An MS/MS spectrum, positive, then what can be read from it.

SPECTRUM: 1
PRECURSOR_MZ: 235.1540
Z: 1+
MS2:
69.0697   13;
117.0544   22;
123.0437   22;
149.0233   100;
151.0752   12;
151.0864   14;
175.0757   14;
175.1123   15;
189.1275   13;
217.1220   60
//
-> Ion formula probably C11H23O5+. This spectrum alone may not be enough to confirm it. Observed at 10.7 min.

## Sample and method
Source given for the study: environmental samples
MS platform: Q Exactive
Preparation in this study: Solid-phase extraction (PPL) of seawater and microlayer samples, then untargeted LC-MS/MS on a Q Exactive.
Extract: solid-phase extraction (PPL)
Material: filter
Setting: seaspray mesocosm
Project: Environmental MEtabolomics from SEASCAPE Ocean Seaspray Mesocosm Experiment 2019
